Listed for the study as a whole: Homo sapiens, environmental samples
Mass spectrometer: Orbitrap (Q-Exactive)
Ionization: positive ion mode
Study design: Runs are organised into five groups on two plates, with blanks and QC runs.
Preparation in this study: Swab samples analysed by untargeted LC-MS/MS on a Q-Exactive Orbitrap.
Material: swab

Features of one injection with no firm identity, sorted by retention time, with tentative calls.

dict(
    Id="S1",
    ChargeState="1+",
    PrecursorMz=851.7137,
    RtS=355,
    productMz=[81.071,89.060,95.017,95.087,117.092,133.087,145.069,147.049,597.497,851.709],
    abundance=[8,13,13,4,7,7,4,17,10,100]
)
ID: Composition C53H96NaO6+; not identified further. This ion alone may not settle the call.

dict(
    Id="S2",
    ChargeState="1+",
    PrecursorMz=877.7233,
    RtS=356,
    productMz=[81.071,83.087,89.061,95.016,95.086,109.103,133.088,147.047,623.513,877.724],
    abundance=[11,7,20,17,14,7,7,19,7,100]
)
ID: Low-mass fragments fit 95.086 C7H11+.

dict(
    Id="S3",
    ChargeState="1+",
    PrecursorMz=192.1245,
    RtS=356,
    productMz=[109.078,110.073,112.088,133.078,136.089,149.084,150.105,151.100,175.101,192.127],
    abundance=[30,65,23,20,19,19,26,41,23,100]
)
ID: Unknown.

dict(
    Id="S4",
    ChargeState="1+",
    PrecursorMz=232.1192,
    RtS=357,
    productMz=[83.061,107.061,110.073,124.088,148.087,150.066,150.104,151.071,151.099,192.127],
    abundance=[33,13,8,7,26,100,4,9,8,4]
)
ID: Best ion formula, uncertain: C11H14N5O+. This spectrum alone may not be enough to confirm it.
Peak formulas, by exact mass: m/z 83.061 C4H7N2+ loss of C7H7N3O | m/z 107.061 C6H7N2+ loss of C5H7N3O | m/z 148.087 C8H10N3+ loss of C3H4N2O | m/z 150.066 C7H8N3O+ loss of C4H6N2

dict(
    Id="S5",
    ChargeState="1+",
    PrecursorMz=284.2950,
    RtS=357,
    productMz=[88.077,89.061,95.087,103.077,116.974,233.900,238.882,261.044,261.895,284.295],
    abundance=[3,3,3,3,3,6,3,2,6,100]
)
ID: Best ion formula, uncertain: C18H38NO+.

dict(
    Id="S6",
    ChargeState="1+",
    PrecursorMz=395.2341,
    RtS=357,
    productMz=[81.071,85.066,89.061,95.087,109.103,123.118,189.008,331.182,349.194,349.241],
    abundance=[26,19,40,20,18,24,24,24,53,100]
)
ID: Mass differences fit C2H6O to 349.194. Low-mass fragments fit 85.066 C5H9O+.

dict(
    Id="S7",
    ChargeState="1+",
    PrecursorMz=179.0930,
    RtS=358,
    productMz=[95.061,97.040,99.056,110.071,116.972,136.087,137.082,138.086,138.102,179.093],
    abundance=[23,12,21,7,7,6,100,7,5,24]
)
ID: C8H11N4O+; most likely C8H10N4O as [M+H]+. No structure assigned.
Peak formulas, by exact mass: m/z 95.061 C5H7N2+ loss of C3H4N2O | m/z 97.040 C4H5N2O+ loss of C4H6N2 | m/z 99.056 C4H7N2O+ loss of C4H4N2 | m/z 110.071 C5H8N3+ loss of C3H3NO | m/z 136.087 C7H10N3+ loss of HNCO | m/z 137.082 C6H9N4+ loss of C2H2O | m/z 179.093 C8H11N4O+ precursor

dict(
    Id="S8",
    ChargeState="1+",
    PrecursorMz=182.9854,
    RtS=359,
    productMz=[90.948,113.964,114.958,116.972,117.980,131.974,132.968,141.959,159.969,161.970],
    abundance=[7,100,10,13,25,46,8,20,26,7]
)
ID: Likely inorganic or metal-containing ion.

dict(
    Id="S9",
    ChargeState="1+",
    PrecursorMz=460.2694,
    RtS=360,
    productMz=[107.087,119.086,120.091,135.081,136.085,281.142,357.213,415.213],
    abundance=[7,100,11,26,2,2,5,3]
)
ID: Low-mass fragments fit 119.086 C9H11+. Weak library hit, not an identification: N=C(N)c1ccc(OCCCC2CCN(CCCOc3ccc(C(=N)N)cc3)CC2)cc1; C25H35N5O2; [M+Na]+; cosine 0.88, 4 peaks.

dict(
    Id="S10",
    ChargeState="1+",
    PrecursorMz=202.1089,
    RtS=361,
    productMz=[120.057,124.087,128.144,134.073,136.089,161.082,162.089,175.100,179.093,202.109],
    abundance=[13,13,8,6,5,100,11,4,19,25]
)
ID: Composition C10H12N5+; not identified further. A better scan would help confirm this.
Peak formulas, by exact mass: m/z 124.087 C6H10N3+ loss of C4H2N2 | m/z 161.082 C8H9N4+ loss of C2H3N | m/z 202.109 C10H12N5+ precursor

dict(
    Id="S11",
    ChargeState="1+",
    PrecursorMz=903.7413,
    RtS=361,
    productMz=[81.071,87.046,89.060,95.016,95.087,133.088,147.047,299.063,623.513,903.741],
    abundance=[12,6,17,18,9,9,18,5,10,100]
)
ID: Composition C57H100NaO6+; not identified further. A better scan would help confirm this.

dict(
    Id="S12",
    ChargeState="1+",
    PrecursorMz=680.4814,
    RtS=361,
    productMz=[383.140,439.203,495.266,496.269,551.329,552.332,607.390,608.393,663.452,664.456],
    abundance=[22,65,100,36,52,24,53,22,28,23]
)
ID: Likely Tris(2,4-di-tert-butylphenyl)phosphate, CC(C)(C)c1ccc(OP(=O)(Oc2ccc(C(C)(C)C)cc2C(C)(C)C)Oc2ccc(C(C)(C)C)cc2C(C)(C)C)c(C(C)(C)C)c1 (C42H63O4P, [M+NH4]+). Likely class: Organic phosphoric acids and derivatives.
Possible structures for C42H63O4P [M+NH4]+ (probability): Tris(2,4-di-tert-butylphenyl)phosphate, CC(C)(C)c1ccc(OP(=O)(Oc2ccc(C(C)(C)C)cc2C(C)(C)C)Oc2ccc(C(C)(C)C)cc2C(C)(C)C)c(C(C)(C)C)c1 86% | not listed 14%
Peak formulas, by exact mass: m/z 439.203 C26H32O4P+ | m/z 495.266 C30H40O4P+ loss of C12H27N | m/z 551.329 C34H48O4P+ loss of C8H19N | m/z 607.390 C38H56O4P+ loss of C4H11N

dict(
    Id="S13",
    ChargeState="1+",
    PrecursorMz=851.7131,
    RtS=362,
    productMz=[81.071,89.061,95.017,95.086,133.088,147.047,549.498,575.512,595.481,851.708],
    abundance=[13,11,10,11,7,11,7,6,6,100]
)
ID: Composition C53H96NaO6+; not identified further. A better scan would help confirm this.

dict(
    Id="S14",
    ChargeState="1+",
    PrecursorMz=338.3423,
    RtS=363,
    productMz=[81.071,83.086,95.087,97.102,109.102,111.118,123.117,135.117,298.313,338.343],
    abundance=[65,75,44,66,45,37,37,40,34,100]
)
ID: C22H44NO+; most likely C22H43NO as [M+H]+. No structure assigned. Likely class: Fatty Acyls. A better scan would help confirm this.
Peak formulas, by exact mass: m/z 81.071 C6H9+ | m/z 83.086 C6H11+ | m/z 97.102 C7H13+ | m/z 109.102 C8H13+ | m/z 135.117 C10H15+ | m/z 298.313 C19H40NO+ loss of C3H4 | m/z 338.343 C22H44NO+ precursor

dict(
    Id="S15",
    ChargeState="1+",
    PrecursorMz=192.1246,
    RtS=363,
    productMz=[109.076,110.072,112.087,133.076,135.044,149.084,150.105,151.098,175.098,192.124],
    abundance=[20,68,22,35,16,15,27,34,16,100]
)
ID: Composition C9H14N5+; not identified further. A better scan would help confirm this.
Peak formulas, by exact mass: m/z 109.076 C6H9N2+ loss of C3H5N3 | m/z 110.072 C5H8N3+ loss of C4H6N2 | m/z 112.087 C5H10N3+ loss of C4H4N2 | m/z 133.076 C8H9N2+ loss of CH5N3 | m/z 151.098 C7H11N4+ loss of C2H3N | m/z 175.098 C9H11N4+ loss of NH3 | m/z 192.124 C9H14N5+ precursor

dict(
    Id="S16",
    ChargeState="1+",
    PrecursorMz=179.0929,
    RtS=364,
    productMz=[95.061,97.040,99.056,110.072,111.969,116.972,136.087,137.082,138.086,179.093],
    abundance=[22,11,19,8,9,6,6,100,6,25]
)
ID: C8H11N4O+; most likely C8H10N4O as [M+H]+. No structure assigned.
Peak formulas, by exact mass: m/z 95.061 C5H7N2+ loss of C3H4N2O | m/z 97.040 C4H5N2O+ loss of C4H6N2 | m/z 99.056 C4H7N2O+ loss of C4H4N2 | m/z 110.072 C5H8N3+ loss of C3H3NO | m/z 136.087 C7H10N3+ loss of HNCO | m/z 137.082 C6H9N4+ loss of C2H2O | m/z 179.093 C8H11N4O+ precursor

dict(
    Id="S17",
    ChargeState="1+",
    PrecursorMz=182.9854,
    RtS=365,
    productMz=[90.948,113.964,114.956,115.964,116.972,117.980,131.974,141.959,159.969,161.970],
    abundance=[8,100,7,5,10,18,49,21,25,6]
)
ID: Likely inorganic or metal-containing ion.

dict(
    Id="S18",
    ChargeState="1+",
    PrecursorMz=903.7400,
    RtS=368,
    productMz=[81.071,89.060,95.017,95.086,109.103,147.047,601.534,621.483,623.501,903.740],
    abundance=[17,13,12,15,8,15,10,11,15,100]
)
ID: C57H100NaO6+; most likely C57H100O6 as [M+Na]+. No structure assigned. Likely class: Glycerolipids. A better scan would help confirm this.
Peak formulas, by exact mass: m/z 81.071 C6H9+ | m/z 95.086 C7H11+ | m/z 109.103 C8H13+ | m/z 623.501 C39H68NaO4+ | m/z 903.740 C57H100NaO6+ precursor

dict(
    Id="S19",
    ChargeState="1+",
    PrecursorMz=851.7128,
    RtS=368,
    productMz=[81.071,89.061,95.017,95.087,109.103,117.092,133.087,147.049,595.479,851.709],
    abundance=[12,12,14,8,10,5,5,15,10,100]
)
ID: Composition C53H96NaO6+; not identified further. A better scan would help confirm this.

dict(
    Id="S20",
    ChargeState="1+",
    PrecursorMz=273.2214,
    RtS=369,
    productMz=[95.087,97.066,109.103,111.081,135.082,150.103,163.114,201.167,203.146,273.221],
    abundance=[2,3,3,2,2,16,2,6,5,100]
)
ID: C19H29O+; most likely C19H28O as [M+H]+. No structure assigned.

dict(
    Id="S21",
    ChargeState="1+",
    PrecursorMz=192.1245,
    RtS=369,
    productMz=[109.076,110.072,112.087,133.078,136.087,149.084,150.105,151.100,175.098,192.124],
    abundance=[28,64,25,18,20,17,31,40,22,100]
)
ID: Composition C9H14N5+; not identified further. A better scan would help confirm this.
Peak formulas, by exact mass: m/z 109.076 C6H9N2+ loss of C3H5N3 | m/z 110.072 C5H8N3+ loss of C4H6N2 | m/z 112.087 C5H10N3+ loss of C4H4N2 | m/z 136.087 C7H10N3+ loss of C2H4N2 | m/z 175.098 C9H11N4+ loss of NH3 | m/z 192.124 C9H14N5+ precursor

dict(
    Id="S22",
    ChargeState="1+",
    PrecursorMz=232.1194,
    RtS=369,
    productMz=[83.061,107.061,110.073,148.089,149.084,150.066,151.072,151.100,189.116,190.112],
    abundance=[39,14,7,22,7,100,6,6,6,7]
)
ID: Best ion formula, uncertain: C11H14N5O+. This ion alone may not settle the call.
Peak formulas, by exact mass: m/z 83.061 C4H7N2+ loss of C7H7N3O | m/z 107.061 C6H7N2+ loss of C5H7N3O | m/z 150.066 C7H8N3O+ loss of C4H6N2

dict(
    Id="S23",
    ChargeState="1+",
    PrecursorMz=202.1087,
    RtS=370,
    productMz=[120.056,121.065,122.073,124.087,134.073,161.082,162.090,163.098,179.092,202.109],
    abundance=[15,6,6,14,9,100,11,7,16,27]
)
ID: Composition C10H12N5+; not identified further. A better scan would help confirm this.
Peak formulas, by exact mass: m/z 120.056 C6H6N3+ loss of C4H6N2 | m/z 124.087 C6H10N3+ loss of C4H2N2 | m/z 161.082 C8H9N4+ loss of C2H3N | m/z 162.090 C8H10N4+• | m/z 163.098 C8H11N4+ loss of C2HN | m/z 202.109 C10H12N5+ precursor

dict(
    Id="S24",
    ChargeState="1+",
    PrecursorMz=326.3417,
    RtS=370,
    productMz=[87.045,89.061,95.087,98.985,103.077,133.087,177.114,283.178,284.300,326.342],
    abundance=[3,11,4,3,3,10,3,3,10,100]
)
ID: Composition C21H44NO+; not identified further. A better scan would help confirm this.

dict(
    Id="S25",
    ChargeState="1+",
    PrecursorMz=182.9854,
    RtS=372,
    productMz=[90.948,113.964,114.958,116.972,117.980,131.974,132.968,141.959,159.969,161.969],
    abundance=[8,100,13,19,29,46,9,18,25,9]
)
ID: Likely inorganic or metal-containing ion.

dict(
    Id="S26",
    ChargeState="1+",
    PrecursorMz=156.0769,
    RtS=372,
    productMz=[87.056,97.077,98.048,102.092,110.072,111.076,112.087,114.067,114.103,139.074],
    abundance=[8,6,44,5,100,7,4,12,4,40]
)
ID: C6H10N3O2+; most likely C6H9N3O2 as [M+H]+. No structure assigned.
Peak formulas, by exact mass: m/z 87.056 C3H7N2O+ loss of C3H3NO | m/z 97.077 C5H9N2+ loss of CHNO2 | m/z 110.072 C5H8N3+ loss of CH2O2 | m/z 114.067 C4H8N3O+ loss of C2H2O | m/z 139.074 C6H9N3O+•

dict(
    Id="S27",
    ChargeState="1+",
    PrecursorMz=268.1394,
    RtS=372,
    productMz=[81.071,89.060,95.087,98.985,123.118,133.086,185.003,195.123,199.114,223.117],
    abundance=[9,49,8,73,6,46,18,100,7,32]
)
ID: Best ion formula, uncertain: C10H22NO7+. This spectrum alone may not be enough to confirm it.
Peak formulas, by exact mass: m/z 81.071 C6H9+ loss of C4H13NO7 | m/z 89.060 C4H9O2+ loss of C6H13NO5 | m/z 133.086 C6H13O3+ loss of C4H9NO4 | m/z 195.123 C8H19O5+ loss of C2H3NO2 | m/z 223.117 C9H19O6+ loss of CH3NO

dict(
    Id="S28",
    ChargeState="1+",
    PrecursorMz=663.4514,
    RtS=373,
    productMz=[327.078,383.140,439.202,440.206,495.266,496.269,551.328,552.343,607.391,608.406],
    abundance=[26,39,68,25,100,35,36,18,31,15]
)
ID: Likely Tris(2,4-di-tert-butylphenyl)phosphate, CC(C)(C)c1ccc(OP(=O)(Oc2ccc(C(C)(C)C)cc2C(C)(C)C)Oc2ccc(C(C)(C)C)cc2C(C)(C)C)c(C(C)(C)C)c1 (C42H63O4P, [M+H]+).

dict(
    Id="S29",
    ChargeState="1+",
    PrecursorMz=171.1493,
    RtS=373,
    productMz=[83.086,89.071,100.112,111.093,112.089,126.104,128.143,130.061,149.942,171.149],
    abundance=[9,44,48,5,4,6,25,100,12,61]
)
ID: Best ion formula, uncertain: C9H19N2O+.
Peak formulas, by exact mass: m/z 83.086 C6H11+ loss of C3H8N2O | m/z 89.071 C3H9N2O+ loss of C6H10 | m/z 100.112 C6H14N+ loss of C3H5NO | m/z 128.143 C8H18N+ loss of HNCO | m/z 171.149 C9H19N2O+ precursor

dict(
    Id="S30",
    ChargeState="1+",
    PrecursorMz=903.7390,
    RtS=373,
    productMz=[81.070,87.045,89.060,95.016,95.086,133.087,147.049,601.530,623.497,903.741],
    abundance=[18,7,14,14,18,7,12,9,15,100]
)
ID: Best ion formula, uncertain: C57H100NaO6+. Likely class: Glycerolipids. A better scan would help confirm this.
Peak formulas, by exact mass: m/z 81.070 C6H9+ | m/z 87.045 C4H7O2+ | m/z 95.086 C7H11+ | m/z 903.741 C57H100NaO6+ precursor

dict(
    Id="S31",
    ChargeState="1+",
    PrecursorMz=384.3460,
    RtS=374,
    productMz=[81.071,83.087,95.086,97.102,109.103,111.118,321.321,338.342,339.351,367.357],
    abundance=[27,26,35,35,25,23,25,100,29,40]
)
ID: C23H46NO3+; most likely C23H45NO3 as [M+H]+. No structure assigned. A better scan would help confirm this.
Peak formulas, by exact mass: m/z 95.086 C7H11+ | m/z 97.102 C7H13+ | m/z 338.342 C22H44NO+ loss of CH2O2

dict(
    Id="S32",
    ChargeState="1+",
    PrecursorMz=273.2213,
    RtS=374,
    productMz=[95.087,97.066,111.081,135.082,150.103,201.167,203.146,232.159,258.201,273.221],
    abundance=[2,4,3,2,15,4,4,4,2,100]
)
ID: C19H29O+; most likely C19H28O as [M+H]+. No structure assigned.

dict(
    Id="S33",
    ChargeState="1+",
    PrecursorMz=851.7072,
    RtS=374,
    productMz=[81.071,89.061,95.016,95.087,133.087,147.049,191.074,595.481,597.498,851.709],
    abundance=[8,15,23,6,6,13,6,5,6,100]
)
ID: Best ion formula, uncertain: C53H96NaO6+. A better scan would help confirm this.

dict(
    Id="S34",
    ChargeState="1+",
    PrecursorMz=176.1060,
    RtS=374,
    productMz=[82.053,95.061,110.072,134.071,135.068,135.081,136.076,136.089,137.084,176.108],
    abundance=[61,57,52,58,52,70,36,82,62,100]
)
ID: Low-mass fragments fit 136.076 C8H10NO+, 134.071 C7H8N3+, 110.072 C5H8N3+. Possible markers: 136.076 (tyrosine immonium), 110.072 (histidine immonium).
